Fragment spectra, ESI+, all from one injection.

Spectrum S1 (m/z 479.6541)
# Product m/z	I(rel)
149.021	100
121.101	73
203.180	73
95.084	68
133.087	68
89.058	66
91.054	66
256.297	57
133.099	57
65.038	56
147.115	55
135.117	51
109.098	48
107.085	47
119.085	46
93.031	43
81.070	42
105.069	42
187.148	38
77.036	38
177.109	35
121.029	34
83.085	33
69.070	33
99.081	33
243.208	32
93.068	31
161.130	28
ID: Low-mass fragments fit 135.117 C10H15+, 121.101 C9H13+, 99.081 C6H11O+, 81.070 C6H9+, 69.070 C5H9+. Elutes at 11.8 min.

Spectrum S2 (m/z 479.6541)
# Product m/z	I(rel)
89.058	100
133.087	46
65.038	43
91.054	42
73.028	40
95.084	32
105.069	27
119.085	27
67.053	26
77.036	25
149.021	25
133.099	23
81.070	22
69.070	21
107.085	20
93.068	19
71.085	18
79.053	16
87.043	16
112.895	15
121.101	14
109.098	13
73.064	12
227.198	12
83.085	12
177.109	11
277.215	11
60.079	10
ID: Low-mass fragments fit 121.101 C9H13+, 81.070 C6H9+, 73.028 C3H5O2+, 69.070 C5H9+. Elutes at 11.8 min.

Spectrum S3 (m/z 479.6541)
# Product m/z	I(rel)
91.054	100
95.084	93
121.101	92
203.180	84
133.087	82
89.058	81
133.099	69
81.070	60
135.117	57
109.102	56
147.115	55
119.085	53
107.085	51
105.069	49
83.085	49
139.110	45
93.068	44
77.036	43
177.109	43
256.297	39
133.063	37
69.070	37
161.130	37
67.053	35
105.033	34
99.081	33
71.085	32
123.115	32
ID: Low-mass fragments fit 135.117 C10H15+, 121.101 C9H13+, 99.081 C6H11O+, 81.070 C6H9+, 69.070 C5H9+. Elutes at 11.7 min.

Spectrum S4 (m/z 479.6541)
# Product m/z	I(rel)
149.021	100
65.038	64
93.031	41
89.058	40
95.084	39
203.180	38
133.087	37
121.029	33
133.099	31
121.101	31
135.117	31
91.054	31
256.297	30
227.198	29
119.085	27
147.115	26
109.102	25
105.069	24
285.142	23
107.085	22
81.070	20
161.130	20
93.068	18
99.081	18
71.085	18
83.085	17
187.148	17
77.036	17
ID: Low-mass fragments fit 135.117 C10H15+, 121.101 C9H13+, 99.081 C6H11O+, 81.070 C6H9+. Elutes at 11.8 min.

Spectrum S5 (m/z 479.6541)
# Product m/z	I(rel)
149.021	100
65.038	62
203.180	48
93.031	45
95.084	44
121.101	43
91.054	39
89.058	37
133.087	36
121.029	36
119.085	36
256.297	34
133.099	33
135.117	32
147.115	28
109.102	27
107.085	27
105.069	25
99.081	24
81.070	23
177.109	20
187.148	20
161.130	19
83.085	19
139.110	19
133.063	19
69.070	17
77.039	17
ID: Low-mass fragments fit 135.117 C10H15+, 121.101 C9H13+, 99.081 C6H11O+, 81.070 C6H9+, 69.070 C5H9+. Elutes at 11.8 min.

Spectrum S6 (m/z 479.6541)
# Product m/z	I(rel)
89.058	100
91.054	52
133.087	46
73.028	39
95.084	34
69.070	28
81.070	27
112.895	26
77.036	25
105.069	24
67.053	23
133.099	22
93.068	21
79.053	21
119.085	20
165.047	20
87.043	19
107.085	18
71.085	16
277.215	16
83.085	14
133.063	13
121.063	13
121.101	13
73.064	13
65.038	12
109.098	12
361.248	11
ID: Low-mass fragments fit 121.101 C9H13+, 81.070 C6H9+, 73.028 C3H5O2+, 69.070 C5H9+. Elutes at 11.7 min.

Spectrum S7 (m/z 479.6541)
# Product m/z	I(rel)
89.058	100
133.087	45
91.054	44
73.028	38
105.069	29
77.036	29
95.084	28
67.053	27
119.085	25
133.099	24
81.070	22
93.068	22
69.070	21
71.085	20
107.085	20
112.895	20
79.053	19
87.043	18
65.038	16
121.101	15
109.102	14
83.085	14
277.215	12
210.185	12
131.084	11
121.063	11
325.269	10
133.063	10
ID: Low-mass fragments fit 121.101 C9H13+, 81.070 C6H9+, 73.028 C3H5O2+, 69.070 C5H9+. Elutes at 11.8 min.

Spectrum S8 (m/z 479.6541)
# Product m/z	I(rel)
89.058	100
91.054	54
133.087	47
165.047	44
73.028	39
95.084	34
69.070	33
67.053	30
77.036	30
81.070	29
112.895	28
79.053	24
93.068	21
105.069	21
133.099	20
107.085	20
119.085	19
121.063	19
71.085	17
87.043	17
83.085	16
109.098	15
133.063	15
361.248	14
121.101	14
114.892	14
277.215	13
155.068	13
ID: Low-mass fragments fit 121.101 C9H13+, 81.070 C6H9+, 73.028 C3H5O2+, 69.070 C5H9+. Elutes at 11.7 min.

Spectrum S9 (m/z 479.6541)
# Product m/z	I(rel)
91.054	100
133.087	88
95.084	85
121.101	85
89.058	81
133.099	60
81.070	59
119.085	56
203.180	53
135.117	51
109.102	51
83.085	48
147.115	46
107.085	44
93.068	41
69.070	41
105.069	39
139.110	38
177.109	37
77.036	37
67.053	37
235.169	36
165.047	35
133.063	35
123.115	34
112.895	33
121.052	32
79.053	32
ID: Low-mass fragments fit 135.117 C10H15+, 121.101 C9H13+, 81.070 C6H9+, 69.070 C5H9+. Elutes at 11.7 min.

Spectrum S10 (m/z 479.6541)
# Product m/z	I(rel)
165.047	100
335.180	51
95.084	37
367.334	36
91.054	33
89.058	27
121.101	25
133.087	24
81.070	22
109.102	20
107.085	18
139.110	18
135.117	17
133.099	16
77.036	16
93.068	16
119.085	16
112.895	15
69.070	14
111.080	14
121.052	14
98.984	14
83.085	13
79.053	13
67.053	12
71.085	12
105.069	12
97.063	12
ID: Low-mass fragments fit 135.117 C10H15+, 121.101 C9H13+, 81.070 C6H9+, 69.070 C5H9+. Elutes at 11.7 min.

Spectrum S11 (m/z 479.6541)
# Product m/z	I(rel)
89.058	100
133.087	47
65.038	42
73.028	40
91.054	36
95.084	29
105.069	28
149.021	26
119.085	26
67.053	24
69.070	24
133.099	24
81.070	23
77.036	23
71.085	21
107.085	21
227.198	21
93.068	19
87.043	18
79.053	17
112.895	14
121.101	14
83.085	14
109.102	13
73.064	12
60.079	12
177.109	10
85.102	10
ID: Low-mass fragments fit 121.101 C9H13+, 81.070 C6H9+, 73.028 C3H5O2+, 69.070 C5H9+. Elutes at 11.8 min.

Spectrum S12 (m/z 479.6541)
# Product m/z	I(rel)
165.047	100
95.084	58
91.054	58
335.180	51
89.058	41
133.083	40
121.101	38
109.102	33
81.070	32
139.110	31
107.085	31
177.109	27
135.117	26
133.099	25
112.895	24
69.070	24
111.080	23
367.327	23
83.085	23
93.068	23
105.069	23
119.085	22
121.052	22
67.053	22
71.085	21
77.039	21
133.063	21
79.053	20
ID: Low-mass fragments fit 135.117 C10H15+, 121.101 C9H13+, 81.070 C6H9+, 69.070 C5H9+. Elutes at 11.7 min.

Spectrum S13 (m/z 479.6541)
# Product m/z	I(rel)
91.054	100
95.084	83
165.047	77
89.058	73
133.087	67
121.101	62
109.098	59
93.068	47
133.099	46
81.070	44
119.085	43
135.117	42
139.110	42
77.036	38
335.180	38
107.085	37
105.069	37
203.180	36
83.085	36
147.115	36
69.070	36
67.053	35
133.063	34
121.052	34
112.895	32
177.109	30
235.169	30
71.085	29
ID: Low-mass fragments fit 135.117 C10H15+, 121.101 C9H13+, 81.070 C6H9+, 69.070 C5H9+. Elutes at 11.7 min.

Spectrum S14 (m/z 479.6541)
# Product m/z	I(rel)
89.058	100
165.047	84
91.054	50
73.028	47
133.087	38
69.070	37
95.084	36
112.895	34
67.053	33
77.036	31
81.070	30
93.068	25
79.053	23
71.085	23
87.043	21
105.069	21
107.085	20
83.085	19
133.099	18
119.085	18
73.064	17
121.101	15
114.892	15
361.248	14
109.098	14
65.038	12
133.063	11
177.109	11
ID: Low-mass fragments fit 121.101 C9H13+, 81.070 C6H9+, 73.028 C3H5O2+, 69.070 C5H9+. Elutes at 11.7 min.

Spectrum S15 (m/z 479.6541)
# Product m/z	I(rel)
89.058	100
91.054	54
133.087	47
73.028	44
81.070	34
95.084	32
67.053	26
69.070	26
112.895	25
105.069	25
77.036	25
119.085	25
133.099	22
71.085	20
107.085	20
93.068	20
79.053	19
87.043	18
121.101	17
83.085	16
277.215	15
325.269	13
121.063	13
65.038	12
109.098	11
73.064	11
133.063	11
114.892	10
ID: Low-mass fragments fit 121.101 C9H13+, 81.070 C6H9+, 73.028 C3H5O2+, 69.070 C5H9+. Elutes at 11.7 min.

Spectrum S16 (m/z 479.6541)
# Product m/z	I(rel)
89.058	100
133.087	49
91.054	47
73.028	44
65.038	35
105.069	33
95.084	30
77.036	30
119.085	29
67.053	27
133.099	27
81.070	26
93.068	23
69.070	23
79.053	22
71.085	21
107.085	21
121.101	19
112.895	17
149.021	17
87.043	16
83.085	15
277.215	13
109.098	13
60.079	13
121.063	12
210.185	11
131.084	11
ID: Low-mass fragments fit 121.101 C9H13+, 81.070 C6H9+, 73.028 C3H5O2+, 69.070 C5H9+. Elutes at 11.8 min.

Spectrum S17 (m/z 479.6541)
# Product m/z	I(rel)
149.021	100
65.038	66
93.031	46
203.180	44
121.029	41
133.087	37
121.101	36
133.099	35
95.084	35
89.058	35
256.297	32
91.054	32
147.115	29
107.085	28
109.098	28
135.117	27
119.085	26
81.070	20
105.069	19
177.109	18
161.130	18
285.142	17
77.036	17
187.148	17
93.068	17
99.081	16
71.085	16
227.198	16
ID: Low-mass fragments fit 135.117 C10H15+, 121.101 C9H13+, 99.081 C6H11O+, 81.070 C6H9+. Elutes at 11.8 min.

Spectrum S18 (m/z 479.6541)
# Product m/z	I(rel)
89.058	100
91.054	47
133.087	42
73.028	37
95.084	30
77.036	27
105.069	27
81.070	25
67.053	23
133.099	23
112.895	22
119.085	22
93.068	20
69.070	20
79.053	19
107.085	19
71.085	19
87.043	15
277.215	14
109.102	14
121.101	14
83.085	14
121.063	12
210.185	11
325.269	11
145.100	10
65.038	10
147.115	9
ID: Low-mass fragments fit 121.101 C9H13+, 81.070 C6H9+, 73.028 C3H5O2+, 69.070 C5H9+. Elutes at 11.7 min.

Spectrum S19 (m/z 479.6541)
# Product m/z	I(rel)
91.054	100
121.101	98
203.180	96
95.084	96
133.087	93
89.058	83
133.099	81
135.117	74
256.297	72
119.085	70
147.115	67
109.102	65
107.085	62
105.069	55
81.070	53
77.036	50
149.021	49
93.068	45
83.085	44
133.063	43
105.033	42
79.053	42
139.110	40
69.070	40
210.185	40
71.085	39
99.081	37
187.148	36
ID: Low-mass fragments fit 135.117 C10H15+, 121.101 C9H13+, 99.081 C6H11O+, 81.070 C6H9+, 69.070 C5H9+. Elutes at 11.8 min.

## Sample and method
Sample metadata: method: in-house method, reversed-phase LC-HRMS; run type: blank
